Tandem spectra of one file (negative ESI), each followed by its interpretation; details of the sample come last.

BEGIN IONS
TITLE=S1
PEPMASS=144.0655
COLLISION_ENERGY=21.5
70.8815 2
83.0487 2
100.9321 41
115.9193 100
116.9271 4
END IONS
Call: Reads as inorganic or metal-containing ion. tR 9.9 min.

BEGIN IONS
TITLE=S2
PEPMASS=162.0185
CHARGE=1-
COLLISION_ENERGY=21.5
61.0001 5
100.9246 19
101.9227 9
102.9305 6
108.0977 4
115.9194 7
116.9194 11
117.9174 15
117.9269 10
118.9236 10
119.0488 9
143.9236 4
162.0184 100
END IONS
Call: Reads as inorganic or metal-containing ion. tR 9.9 min.

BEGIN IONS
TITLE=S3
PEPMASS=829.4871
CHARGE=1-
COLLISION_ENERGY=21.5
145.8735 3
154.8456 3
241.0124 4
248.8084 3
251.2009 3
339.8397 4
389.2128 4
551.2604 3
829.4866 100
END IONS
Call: Probably PI 34:4, C43H75O13P, as [M-H]-. tR 9.9 min.

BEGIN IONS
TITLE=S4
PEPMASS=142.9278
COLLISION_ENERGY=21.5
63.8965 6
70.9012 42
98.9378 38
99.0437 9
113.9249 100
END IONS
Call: Reads as inorganic or metal-containing ion. tR 9.9 min.

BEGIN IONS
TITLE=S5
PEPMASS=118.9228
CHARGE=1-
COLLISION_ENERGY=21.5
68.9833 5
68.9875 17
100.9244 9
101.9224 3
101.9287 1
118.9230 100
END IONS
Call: Reads as inorganic or metal-containing ion. A better scan would help confirm this. The spectrum may be mixed. tR 9.9 min.

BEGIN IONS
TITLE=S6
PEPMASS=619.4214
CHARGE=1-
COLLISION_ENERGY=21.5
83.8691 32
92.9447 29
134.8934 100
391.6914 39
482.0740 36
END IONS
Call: Best ion formula, uncertain: C36H59O8-. Some main peaks are unassigned, so the spectrum may be mixed. tR 9.9 min.

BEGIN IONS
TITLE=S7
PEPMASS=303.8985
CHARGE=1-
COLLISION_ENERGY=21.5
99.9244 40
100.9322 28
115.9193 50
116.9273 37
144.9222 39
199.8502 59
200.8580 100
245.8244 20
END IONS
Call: Reads as inorganic or metal-containing ion. tR 9.9 min.

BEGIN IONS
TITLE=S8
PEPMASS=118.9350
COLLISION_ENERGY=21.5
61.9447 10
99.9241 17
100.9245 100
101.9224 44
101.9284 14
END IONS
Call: Reads as inorganic or metal-containing ion. A better scan would help confirm this. The spectrum may be mixed. tR 9.9 min.

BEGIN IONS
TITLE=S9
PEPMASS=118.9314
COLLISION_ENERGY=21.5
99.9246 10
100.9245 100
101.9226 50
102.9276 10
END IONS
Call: Reads as inorganic or metal-containing ion. The spectrum may be mixed. tR 9.9 min.

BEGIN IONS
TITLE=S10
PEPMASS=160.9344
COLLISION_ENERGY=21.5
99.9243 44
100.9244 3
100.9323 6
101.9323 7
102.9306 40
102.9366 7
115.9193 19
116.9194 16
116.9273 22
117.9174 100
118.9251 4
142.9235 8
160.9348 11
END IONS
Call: Reads as inorganic or metal-containing ion. The spectrum may be mixed. tR 9.9 min.

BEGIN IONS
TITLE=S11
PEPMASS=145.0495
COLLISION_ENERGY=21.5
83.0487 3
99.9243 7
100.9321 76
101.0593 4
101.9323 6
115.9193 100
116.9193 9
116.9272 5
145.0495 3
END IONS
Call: Reads as inorganic or metal-containing ion. The spectrum may be mixed. tR 9.9 min.

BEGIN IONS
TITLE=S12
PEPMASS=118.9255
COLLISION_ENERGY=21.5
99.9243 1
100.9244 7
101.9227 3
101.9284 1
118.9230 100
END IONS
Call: Reads as inorganic or metal-containing ion. The spectrum may be mixed. tR 9.9 min.

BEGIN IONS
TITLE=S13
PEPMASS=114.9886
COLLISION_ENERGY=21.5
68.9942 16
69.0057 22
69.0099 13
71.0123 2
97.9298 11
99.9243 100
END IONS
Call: Reads as inorganic or metal-containing ion. A better scan would help confirm this. The spectrum may be mixed. tR 10.0 min.

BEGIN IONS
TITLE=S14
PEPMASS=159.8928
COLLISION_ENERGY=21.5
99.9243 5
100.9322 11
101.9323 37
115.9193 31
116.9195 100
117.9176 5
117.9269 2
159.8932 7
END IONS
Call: Reads as inorganic or metal-containing ion. The spectrum may be mixed. tR 10.0 min.

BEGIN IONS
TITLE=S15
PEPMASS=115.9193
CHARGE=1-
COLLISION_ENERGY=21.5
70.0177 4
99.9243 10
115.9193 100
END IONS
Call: Reads as inorganic or metal-containing ion. A better scan would help confirm this. tR 10.0 min.

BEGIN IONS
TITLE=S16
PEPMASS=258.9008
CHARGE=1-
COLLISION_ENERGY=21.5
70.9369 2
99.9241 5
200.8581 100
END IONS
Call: Reads as inorganic or metal-containing ion. A better scan would help confirm this. tR 10.0 min.

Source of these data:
Sample origin: Solanum lycopersicum
MS platform: Thermo Q Exactive Plus Orbitrap
Study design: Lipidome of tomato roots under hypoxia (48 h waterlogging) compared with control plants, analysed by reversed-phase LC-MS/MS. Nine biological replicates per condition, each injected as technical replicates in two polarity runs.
Run details: treatment: hypoxia (48 h waterlogging); material: roots; method: C30 reversed phase, negative mode; extract: isopropanol/chloroform/methanol lipid extraction; strain: Moneymaker
Data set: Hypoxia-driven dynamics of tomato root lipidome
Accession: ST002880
